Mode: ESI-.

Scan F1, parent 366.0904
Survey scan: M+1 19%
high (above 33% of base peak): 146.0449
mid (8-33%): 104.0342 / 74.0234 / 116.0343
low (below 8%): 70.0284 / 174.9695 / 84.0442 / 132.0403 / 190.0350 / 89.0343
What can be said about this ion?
Low-mass fragments fit 116.0343 C4H6NO3-, 104.0342 C3H6NO3-, 74.0234 C2H4NO2-. Retention 8.5 min. Collision energy 30.

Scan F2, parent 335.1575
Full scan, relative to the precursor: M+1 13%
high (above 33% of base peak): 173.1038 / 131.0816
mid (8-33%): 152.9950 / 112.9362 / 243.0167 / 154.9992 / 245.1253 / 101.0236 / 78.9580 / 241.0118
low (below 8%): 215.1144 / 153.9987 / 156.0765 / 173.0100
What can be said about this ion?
Neutral losses: C6H10O5 to 173.1038. Low-mass fragments fit 101.0236 C4H5O3-. Retention 9.7 min. Collision energy 30.

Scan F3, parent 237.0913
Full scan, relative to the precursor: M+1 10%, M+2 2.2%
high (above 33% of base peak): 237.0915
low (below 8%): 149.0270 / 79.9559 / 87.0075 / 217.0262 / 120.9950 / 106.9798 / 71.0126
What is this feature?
Low-mass fragments fit 87.0075 C3H3O3-, 71.0126 C3H3O2-. Retention 7.9 min. Collision energy 30.

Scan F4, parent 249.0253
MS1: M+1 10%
high (above 33% of base peak): 75.0075 [C2H3O3-] / 142.9980 [C5H3O5-]
mid (8-33%): 112.9868 [C4HO4-] / 173.0086 [C6H5O6-] / 99.0076 [C4H3O3-]
low (below 8%): 93.0989
Annotation?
C8H9O9-; most likely C8H10O9 as [M-H]-. No structure assigned. Retention 7.2 min. Collision energy 30.
Structure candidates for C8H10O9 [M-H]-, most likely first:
- bis(2-hydroxyacetyl) 2-hydroxybutanedioate, O=C(CO)OC(=O)CC(O)C(=O)OC(=O)CO: 0.12
- not listed: 0.88

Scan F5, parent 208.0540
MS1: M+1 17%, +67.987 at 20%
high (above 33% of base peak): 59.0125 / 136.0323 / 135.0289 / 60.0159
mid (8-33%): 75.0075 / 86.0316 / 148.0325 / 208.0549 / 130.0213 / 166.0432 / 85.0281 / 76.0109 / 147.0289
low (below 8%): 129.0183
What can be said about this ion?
Composition C7H11O7-; not identified further. The selected precursor is its M+1 isotope peak. Retention 9.1 min. Collision energy 30.

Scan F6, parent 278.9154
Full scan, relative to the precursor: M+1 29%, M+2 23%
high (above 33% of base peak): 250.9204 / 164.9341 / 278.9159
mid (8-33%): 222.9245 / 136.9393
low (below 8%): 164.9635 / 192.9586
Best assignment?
Reads as inorganic or metal-containing ion. Retention 10.0 min. Collision energy 30.

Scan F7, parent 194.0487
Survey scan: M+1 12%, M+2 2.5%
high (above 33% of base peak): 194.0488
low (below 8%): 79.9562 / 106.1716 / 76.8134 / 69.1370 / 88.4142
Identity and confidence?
C6H12NO4S-; most likely C6H13NO4S as [M-H]-. No structure assigned. This scan alone may not settle the call. Retention 14.5 min. Collision energy 30.
Structure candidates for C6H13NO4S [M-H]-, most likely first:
- MES, O=S(=O)(O)CCN1CCOCC1: 0.34
- not listed: 0.66

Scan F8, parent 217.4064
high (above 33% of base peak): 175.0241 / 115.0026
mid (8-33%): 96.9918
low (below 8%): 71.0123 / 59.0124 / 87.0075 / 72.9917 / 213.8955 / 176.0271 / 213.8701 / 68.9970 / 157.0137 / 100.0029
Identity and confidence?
Not annotated. Retention 6.2 min. Collision energy 30.

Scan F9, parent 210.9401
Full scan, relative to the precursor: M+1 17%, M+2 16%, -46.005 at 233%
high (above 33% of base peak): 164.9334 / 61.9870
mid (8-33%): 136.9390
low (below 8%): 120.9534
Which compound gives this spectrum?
Reads as inorganic or metal-containing ion. Retention 10.0 min. Collision energy 30.

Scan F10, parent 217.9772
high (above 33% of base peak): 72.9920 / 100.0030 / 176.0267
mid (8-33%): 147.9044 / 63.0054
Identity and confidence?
Low-mass fragments fit 100.0030 C3H2NO3-, 72.9920 C2HO3-. Retention 6.2 min. Collision energy 30.

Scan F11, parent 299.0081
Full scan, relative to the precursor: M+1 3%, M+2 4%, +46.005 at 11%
high (above 33% of base peak): 106.9797 [C2H3O3S-]
Best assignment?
Best ion formula, uncertain: C8H11O10S-. Retention 3.8 min. Collision energy 30.
Structure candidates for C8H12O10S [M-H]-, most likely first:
- O=C(O)C(C(=O)O)C1OCC2OS(O)(O)OCC2O1: 0.26
- COC(=O)C(O)(CC(=O)O)C(OS(C)(=O)=O)C(=O)O: 0.08
- not listed: 0.66

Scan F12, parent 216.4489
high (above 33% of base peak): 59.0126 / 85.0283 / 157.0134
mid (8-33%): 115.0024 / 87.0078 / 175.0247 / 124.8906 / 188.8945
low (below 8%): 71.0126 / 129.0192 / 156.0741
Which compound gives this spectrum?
No annotation. Retention 2.9 min. Collision energy 30.

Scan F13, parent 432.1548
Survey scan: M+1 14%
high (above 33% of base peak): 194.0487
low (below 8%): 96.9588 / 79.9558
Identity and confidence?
Tentative formulas, best first: C15H30NO11S- (score 0.08, explains 100%). Retention 6.3 min. Collision energy 30.

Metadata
Organism or sample type: Arabidopsis thaliana
Instrument: Thermo Q Exactive HF hybrid Orbitrap
Preparation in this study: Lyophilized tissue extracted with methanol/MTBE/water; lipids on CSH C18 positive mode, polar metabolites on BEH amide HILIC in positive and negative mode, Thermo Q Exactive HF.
Method: HILIC amide, negative mode
Material: plant tissue
Study: Arabidopsis Nit1 knockout metabolomics
